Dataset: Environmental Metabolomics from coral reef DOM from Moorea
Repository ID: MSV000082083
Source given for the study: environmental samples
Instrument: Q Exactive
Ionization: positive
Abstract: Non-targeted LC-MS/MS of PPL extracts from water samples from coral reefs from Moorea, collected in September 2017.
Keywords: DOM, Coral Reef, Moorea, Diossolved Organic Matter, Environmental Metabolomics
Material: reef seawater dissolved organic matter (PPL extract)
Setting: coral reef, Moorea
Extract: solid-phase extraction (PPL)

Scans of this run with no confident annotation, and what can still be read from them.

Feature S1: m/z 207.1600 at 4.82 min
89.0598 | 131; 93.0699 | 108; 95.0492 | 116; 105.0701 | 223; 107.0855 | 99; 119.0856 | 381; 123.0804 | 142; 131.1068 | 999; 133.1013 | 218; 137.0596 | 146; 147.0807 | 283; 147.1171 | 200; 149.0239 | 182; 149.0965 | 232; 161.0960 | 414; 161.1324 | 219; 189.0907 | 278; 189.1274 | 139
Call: Ion C10H23O4+, likely [M+H]+ of C10H22O4; structure open.

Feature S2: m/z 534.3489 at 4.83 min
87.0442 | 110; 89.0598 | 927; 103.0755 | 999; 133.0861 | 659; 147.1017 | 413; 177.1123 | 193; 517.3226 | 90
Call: [M+NH4]+ of C23H48O12, probably COCCOCCOCCOCCOCCOCCOCCOCCOCCOCCOCCO.
Peak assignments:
  517.3226 C23H49O12+
  177.1123 C8H17O4+
  147.1017 C7H15O3+ (*CCOCCOCCOC)
  133.0861 C6H13O3+
  103.0755 C5H11O2+ (*CCOCCOC)
  89.0598 C4H9O2+
  87.0442 C4H7O2+
Ranked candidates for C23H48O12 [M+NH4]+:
  0.77 COCCOCCOCCOCCOCCOCCOCCOCCOCCOCCOCCO
  0.23 not listed

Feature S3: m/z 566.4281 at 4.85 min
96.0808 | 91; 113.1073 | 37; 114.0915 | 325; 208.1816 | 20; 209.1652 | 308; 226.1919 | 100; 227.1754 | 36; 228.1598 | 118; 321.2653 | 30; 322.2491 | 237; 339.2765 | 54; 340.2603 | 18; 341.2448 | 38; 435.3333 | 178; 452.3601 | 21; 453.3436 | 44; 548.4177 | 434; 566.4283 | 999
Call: [M+H]+ of C30H55N5O5; best candidate, uncertain: O=C1CCCCCNC(=O)CCCCCNC(=O)CCCCCNC(=O)CCCCCNC(=O)CCCCCN1.
Peak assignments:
  566.4283 precursor
  548.4177 C30H54N5O4+
  453.3436 C24H45N4O4+
  452.3601 C24H46N5O3+
  435.3333 C24H43N4O3+
  341.2448 C18H33N2O4+
  340.2603 C18H34N3O3+
  339.2765 C18H35N4O2+
  322.2491 C18H32N3O2+
  321.2653 C18H33N4O+
  228.1598 C12H22NO3+
  227.1754 C12H23N2O2+
  226.1919 C12H24N3O+
  209.1652 C12H21N2O+
  208.1816 C12H22N3+
  114.0915 C6H12NO+
  113.1073 C6H13N2+
  96.0808 C6H10N+
Ranked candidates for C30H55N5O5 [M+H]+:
  0.58 O=C1CCCCCNC(=O)CCCCCNC(=O)CCCCCNC(=O)CCCCCNC(=O)CCCCCN1
  0.42 not listed

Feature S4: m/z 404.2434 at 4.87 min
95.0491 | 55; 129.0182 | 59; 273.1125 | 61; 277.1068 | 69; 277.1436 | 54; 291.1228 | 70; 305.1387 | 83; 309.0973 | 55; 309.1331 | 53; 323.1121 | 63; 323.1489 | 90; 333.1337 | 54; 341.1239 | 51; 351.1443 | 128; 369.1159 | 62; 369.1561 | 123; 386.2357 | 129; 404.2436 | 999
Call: By mass alone: 95.0491 C6H7O+. No confident formula. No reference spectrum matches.

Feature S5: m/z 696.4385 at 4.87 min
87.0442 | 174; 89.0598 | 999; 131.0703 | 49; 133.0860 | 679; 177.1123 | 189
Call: [M+NH4]+ of C30H62O16, probably HO-PEG15-OH, OCCOCCOCCOCCOCCOCCOCCOCCOCCOCCOCCOCCOCCOCCOCCO. Likely class: Organooxygen compounds.
Peak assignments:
  177.1123 C8H17O4+ (*CCOCCOCCOCCO)
  133.0860 C6H13O3+ (*CCOCCOCCO)
  131.0703 C6H11O3+
  89.0598 C4H9O2+ (*CCOCCO)
  87.0442 C4H7O2+
Ranked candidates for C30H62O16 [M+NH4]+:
  0.89 HO-PEG15-OH, OCCOCCOCCOCCOCCOCCOCCOCCOCCOCCOCCOCCOCCOCCOCCO
  0.11 not listed

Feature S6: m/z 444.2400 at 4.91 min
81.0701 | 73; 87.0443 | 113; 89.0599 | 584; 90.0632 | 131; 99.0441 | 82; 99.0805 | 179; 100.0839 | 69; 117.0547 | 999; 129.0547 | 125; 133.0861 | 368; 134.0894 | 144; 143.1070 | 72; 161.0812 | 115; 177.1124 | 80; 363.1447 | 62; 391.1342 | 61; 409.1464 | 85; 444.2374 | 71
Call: By mass alone: 161.0812 C7H13O4+, 143.1070 C8H15O2+, 133.0861 C6H13O3+, 129.0547 C6H9O3+, 117.0547 C5H9O3+, 99.0805 C6H11O+, 99.0441 C5H7O2+, 89.0599 C4H9O2+, 87.0443 C4H7O2+, 81.0701 C6H9+. Possible markers: 133.0861 (polyethylene glycol unit), 89.0599 (polyethylene glycol unit). Tentative formulas, best first: C25H34NO6+, score 0.11. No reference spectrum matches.

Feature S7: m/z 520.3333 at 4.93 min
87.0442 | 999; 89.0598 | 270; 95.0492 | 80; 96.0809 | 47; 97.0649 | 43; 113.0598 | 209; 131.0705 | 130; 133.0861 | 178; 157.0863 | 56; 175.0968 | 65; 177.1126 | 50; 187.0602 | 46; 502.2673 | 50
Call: [M+NH4]+ of C22H46O12, probably undecaethylene glycol, OCCOCCOCCOCCOCCOCCOCCOCCOCCOCCOCCO.
Peak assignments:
  187.0602 C8H11O5+
  177.1126 C8H17O4+ (*CCOCCOCCOCCO)
  175.0968 C8H15O4+
  157.0863 C8H13O3+
  133.0861 C6H13O3+ (*CCOCCOCCO)
  131.0705 C6H11O3+
  113.0598 C6H9O2+
  97.0649 C6H9O+
  95.0492 C6H7O+
  89.0598 C4H9O2+ (*CCOCCO)
  87.0442 C4H7O2+
Ranked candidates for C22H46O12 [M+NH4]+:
  0.71 undecaethylene glycol, OCCOCCOCCOCCOCCOCCOCCOCCOCCOCCOCCO
  0.29 not listed

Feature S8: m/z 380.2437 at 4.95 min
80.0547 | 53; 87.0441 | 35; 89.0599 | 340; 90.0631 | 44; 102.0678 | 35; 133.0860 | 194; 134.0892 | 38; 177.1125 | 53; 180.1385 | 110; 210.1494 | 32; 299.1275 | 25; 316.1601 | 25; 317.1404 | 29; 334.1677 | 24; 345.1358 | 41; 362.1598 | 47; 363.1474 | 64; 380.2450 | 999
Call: Ion C21H34NO5+, likely [M+H]+ of C21H33NO5; structure open.
Peak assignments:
  380.2450 precursor
  210.1494 C12H20NO2+
  180.1385 C11H18NO+
  87.0441 C4H7O2+

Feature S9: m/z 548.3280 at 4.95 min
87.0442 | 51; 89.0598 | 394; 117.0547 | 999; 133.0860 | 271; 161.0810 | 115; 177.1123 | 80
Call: [M+NH4]+ of C23H46O13, probably COC(=O)COCCOCCOCCOCCOCCOCCOCCOCCOCCOCCO.
Peak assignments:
  177.1123 C8H17O4+ (*CCOCCOCCOCCO)
  161.0810 C7H13O4+
  133.0860 C6H13O3+ (*CCOCCOCCO)
  117.0547 C5H9O3+
  89.0598 C4H9O2+ (*CCOCCO)
  87.0442 C4H7O2+
Ranked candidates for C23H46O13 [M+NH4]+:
  0.73 COC(=O)COCCOCCOCCOCCOCCOCCOCCOCCOCCOCCO
  0.04 O=C(O)CCOCCOCCOCCOCCOCCOCCOCCOCCOCCOCCO
  0.23 not listed

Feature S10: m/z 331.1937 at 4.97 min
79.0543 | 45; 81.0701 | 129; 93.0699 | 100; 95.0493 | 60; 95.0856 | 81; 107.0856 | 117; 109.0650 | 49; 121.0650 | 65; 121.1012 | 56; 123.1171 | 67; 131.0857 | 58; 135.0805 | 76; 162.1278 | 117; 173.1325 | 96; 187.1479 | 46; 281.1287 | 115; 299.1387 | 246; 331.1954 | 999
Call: By mass alone: 173.1325 C13H17+, 162.1278 C11H16N+, 131.0857 C10H11+, 123.1171 C9H15+, 121.1012 C9H13+, 121.0650 C8H9O+, 109.0650 C7H9O+, 107.0856 C8H11+, 95.0856 C7H11+, 95.0493 C6H7O+, 93.0699 C7H9+, 81.0701 C6H9+, 79.0543 C6H7+. No confident formula. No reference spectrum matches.

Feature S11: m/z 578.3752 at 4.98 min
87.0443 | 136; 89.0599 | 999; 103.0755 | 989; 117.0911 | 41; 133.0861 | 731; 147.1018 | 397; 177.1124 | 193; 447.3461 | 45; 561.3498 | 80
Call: [M+NH4]+ of C25H52O13, probably COCCOCCOCCOCCOCCOCCOCCOCCOCCOCCOCCOCCO.
Peak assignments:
  561.3498 C25H53O13+
  177.1124 C8H17O4+
  147.1018 C7H15O3+ (*CCOCCOCCOC)
  133.0861 C6H13O3+
  117.0911 C6H13O2+
  103.0755 C5H11O2+ (*CCOCCOC)
  89.0599 C4H9O2+
  87.0443 C4H7O2+
Ranked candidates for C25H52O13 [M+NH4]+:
  0.70 COCCOCCOCCOCCOCCOCCOCCOCCOCCOCCOCCOCCO
  0.30 not listed

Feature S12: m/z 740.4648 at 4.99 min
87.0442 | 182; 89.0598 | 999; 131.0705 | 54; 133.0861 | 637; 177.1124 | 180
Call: [M+NH4]+ of C32H66O17, probably HO-PEG16-OH, OCCOCCOCCOCCOCCOCCOCCOCCOCCOCCOCCOCCOCCOCCOCCOCCO. Likely class: Organooxygen compounds.
Peak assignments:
  177.1124 C8H17O4+ (*CCOCCOCCOCCO)
  133.0861 C6H13O3+ (*CCOCCOCCO)
  131.0705 C6H11O3+
  89.0598 C4H9O2+ (*CCOCCO)
  87.0442 C4H7O2+
Ranked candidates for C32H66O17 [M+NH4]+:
  0.84 HO-PEG16-OH, OCCOCCOCCOCCOCCOCCOCCOCCOCCOCCOCCOCCOCCOCCOCCOCCO
  0.16 not listed

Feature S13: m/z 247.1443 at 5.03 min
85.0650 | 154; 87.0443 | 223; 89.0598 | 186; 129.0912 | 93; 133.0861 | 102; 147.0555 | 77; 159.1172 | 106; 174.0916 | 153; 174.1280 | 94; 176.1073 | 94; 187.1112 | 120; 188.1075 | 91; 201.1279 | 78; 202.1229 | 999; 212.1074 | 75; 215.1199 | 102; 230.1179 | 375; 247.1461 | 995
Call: Precursor loses NH3 to 230.1179, CH3NO to 202.1229. By mass alone: 174.1280 C12H16N+, 159.1172 C12H15+, 129.0912 C7H13O2+, 89.0598 C4H9O2+, 87.0443 C4H7O2+, 85.0650 C5H9O+. Possible markers: 89.0598 (polyethylene glycol unit). No confident formula. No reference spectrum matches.

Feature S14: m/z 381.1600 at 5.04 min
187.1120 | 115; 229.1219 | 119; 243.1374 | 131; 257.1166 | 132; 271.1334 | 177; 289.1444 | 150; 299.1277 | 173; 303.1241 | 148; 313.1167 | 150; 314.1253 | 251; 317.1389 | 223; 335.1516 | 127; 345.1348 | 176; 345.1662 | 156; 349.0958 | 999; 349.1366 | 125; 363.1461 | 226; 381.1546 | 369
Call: No confident formula. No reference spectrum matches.

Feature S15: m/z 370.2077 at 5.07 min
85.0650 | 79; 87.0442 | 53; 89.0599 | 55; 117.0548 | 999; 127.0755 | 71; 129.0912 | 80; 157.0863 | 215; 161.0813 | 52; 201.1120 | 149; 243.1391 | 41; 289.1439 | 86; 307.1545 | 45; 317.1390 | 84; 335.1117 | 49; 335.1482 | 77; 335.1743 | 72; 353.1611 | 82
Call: Ion formula probably C15H32NO9+.
Peak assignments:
  201.1120 C10H17O4+
  161.0813 C7H13O4+
  157.0863 C8H13O3+
  129.0912 C7H13O2+
  127.0755 C7H11O2+
  117.0548 C5H9O3+
  89.0599 C4H9O2+
  87.0442 C4H7O2+
  85.0650 C5H9O+

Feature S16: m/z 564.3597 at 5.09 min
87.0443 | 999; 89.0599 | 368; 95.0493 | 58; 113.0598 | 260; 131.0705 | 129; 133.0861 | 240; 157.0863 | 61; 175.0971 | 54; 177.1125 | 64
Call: [M+NH4]+ of C24H50O13, probably dodecaethylene glycol, OCCOCCOCCOCCOCCOCCOCCOCCOCCOCCOCCOCCO.
Peak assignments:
  177.1125 C8H17O4+ (*CCOCCOCCOCCO)
  175.0971 C8H15O4+
  157.0863 C8H13O3+
  133.0861 C6H13O3+ (*CCOCCOCCO)
  131.0705 C6H11O3+
  113.0598 C6H9O2+
  95.0493 C6H7O+
  89.0599 C4H9O2+ (*CCOCCO)
  87.0443 C4H7O2+
Ranked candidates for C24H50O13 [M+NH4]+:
  0.86 dodecaethylene glycol, OCCOCCOCCOCCOCCOCCOCCOCCOCCOCCOCCOCCO
  0.14 not listed

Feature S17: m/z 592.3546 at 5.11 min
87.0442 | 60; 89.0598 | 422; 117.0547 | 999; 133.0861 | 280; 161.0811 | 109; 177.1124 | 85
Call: [M+NH4]+ of C25H50O14, probably COC(=O)COCCOCCOCCOCCOCCOCCOCCOCCOCCOCCOCCO.
Peak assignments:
  177.1124 C8H17O4+ (*CCOCCOCCOCCO)
  161.0811 C7H13O4+
  133.0861 C6H13O3+ (*CCOCCOCCO)
  117.0547 C5H9O3+
  89.0598 C4H9O2+ (*CCOCCO)
  87.0442 C4H7O2+
Ranked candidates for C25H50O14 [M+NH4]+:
  0.74 COC(=O)COCCOCCOCCOCCOCCOCCOCCOCCOCCOCCOCCO
  0.26 not listed

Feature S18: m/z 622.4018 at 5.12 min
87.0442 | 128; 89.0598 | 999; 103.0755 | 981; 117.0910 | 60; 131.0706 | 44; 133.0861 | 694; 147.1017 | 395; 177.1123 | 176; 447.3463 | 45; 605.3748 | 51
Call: [M+NH4]+ of C27H56O14; best candidate, uncertain: COCCOCCOCCOCCOCCOCCOCCOCCOCCOCCOCCOCCOCCO. Likely class: Organooxygen compounds.
Peak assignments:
  605.3748 C27H57O14+
  177.1123 C8H17O4+
  147.1017 C7H15O3+
  133.0861 C6H13O3+
  131.0706 C6H11O3+
  117.0910 C6H13O2+
  103.0755 C5H11O2+
  89.0598 C4H9O2+
  87.0442 C4H7O2+
Ranked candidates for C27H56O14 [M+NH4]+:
  0.65 COCCOCCOCCOCCOCCOCCOCCOCCOCCOCCOCCOCCOCCO
  0.35 not listed

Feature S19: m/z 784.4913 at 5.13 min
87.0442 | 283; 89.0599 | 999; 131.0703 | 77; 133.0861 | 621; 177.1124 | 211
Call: [M+NH4]+ of C34H70O18, probably HO-PEG17-OH, OCCOCCOCCOCCOCCOCCOCCOCCOCCOCCOCCOCCOCCOCCOCCOCCOCCO.
Peak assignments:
  177.1124 C8H17O4+ (*CCOCCOCCOCCO)
  133.0861 C6H13O3+ (*CCOCCOCCO)
  131.0703 C6H11O3+
  89.0599 C4H9O2+ (*CCOCCO)
  87.0442 C4H7O2+
Ranked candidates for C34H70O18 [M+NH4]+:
  0.87 HO-PEG17-OH, OCCOCCOCCOCCOCCOCCOCCOCCOCCOCCOCCOCCOCCOCCOCCOCCOCCO
  0.13 not listed

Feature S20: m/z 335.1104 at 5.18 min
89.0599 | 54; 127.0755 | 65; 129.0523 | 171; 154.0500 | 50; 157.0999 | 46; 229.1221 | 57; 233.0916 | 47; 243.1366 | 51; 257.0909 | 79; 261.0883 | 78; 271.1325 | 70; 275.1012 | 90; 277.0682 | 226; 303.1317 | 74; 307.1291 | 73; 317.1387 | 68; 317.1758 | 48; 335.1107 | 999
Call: Ion formula probably C15H20NaO7+.

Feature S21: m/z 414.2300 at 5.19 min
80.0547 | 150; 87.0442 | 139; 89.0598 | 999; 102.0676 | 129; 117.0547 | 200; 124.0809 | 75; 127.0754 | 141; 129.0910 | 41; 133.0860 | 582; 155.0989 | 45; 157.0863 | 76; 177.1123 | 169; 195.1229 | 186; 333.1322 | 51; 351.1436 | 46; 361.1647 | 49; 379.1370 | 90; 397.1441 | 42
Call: By mass alone: 157.0863 C8H13O3+, 133.0860 C6H13O3+, 127.0754 C7H11O2+, 117.0547 C5H9O3+, 89.0598 C4H9O2+, 87.0442 C4H7O2+. Possible markers: 133.0860 (polyethylene glycol unit), 89.0598 (polyethylene glycol unit). Tentative formulas, best first: C21H36NO5S+, score 0.08. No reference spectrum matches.

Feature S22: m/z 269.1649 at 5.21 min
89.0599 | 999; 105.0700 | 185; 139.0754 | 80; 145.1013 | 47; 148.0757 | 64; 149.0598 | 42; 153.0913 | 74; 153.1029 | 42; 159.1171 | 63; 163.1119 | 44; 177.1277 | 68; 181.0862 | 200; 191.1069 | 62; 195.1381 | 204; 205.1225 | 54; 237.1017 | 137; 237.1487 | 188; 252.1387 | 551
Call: Precursor loses NH3 to 252.1387. By mass alone: 159.1171 C12H15+, 105.0700 C8H9+. No confident formula. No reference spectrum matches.

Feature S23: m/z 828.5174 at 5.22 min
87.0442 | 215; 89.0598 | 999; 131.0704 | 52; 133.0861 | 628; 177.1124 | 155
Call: [M+NH4]+ of C36H74O19, probably OCCOCCOCCOCCOCCOCCOCCOCCOCCOCCOCCOCCOCCOCCOCCOCCOCCOCCO.
Peak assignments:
  177.1124 C8H17O4+ (*CCOCCOCCOCCO)
  133.0861 C6H13O3+ (*CCOCCOCCO)
  131.0704 C6H11O3+
  89.0598 C4H9O2+ (*CCOCCO)
  87.0442 C4H7O2+
Ranked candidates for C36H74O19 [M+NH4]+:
  0.70 OCCOCCOCCOCCOCCOCCOCCOCCOCCOCCOCCOCCOCCOCCOCCOCCOCCOCCO
  0.30 not listed

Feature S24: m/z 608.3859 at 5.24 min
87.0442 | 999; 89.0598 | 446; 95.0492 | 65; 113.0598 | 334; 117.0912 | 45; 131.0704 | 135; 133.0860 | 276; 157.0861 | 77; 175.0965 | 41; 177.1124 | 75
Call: [M+NH4]+ of C26H54O14, probably HO-PEG13-OH, OCCOCCOCCOCCOCCOCCOCCOCCOCCOCCOCCOCCOCCO. Likely class: Organooxygen compounds.
Peak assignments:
  177.1124 C8H17O4+ (*CCOCCOCCOCCO)
  175.0965 C8H15O4+
  157.0861 C8H13O3+
  133.0860 C6H13O3+ (*CCOCCOCCO)
  131.0704 C6H11O3+
  117.0912 C6H13O2+
  113.0598 C6H9O2+
  95.0492 C6H7O+
  89.0598 C4H9O2+ (*CCOCCO)
  87.0442 C4H7O2+
Ranked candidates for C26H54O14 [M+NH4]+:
  0.79 HO-PEG13-OH, OCCOCCOCCOCCOCCOCCOCCOCCOCCOCCOCCOCCOCCO
  0.21 not listed

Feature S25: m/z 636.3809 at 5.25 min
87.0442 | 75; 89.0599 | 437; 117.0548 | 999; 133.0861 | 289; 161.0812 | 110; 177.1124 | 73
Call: [M+NH4]+ of C27H54O15, probably COC(=O)COCCOCCOCCOCCOCCOCCOCCOCCOCCOCCOCCOCCO.
Peak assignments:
  177.1124 C8H17O4+ (*CCOCCOCCOCCO)
  161.0812 C7H13O4+
  133.0861 C6H13O3+ (*CCOCCOCCO)
  117.0548 C5H9O3+
  89.0599 C4H9O2+ (*CCOCCO)
  87.0442 C4H7O2+
Ranked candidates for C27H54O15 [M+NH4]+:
  0.74 COC(=O)COCCOCCOCCOCCOCCOCCOCCOCCOCCOCCOCCOCCO
  0.06 O=C(O)CCOCCOCCOCCOCCOCCOCCOCCOCCOCCOCCOCCOCCO
  0.20 not listed
